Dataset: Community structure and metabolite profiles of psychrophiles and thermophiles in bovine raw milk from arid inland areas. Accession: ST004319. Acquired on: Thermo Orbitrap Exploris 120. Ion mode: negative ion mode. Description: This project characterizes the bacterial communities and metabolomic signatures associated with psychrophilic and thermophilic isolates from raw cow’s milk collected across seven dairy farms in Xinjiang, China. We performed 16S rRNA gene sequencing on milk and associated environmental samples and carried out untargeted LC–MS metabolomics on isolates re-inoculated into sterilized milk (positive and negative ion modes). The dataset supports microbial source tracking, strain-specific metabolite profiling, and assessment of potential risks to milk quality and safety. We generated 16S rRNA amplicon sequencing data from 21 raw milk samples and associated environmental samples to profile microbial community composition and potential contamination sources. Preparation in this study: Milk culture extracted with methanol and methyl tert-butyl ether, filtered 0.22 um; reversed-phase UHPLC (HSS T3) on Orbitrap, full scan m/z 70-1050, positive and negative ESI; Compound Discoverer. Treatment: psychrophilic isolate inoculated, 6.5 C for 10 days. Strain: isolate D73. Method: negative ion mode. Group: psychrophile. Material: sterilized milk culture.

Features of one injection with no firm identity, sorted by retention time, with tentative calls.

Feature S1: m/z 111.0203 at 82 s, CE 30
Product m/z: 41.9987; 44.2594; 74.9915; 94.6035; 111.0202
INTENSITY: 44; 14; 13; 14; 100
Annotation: Likely formula C4H4N2O2 ([M-H]-, ion C4H3N2O2-). Estimated probability 0.77.
Peak assignments: 41.9987 = CNO-; 111.0202 = C4H3N2O2- precursor

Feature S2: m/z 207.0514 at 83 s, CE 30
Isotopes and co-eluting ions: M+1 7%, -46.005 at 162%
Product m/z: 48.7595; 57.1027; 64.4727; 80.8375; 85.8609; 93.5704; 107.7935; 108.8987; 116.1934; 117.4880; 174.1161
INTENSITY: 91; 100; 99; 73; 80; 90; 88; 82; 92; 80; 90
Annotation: Ion formula C7H11O7-; adduct and structure open. A better scan would help confirm this. Some main peaks are unassigned, so the spectrum may be mixed.

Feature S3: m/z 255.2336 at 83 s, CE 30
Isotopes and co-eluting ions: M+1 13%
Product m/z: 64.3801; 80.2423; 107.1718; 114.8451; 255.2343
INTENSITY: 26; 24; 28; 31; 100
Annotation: Ion formula C16H31O2-; adduct and structure open. A better scan would help confirm this. Some main peaks are unassigned, so the spectrum may be mixed.
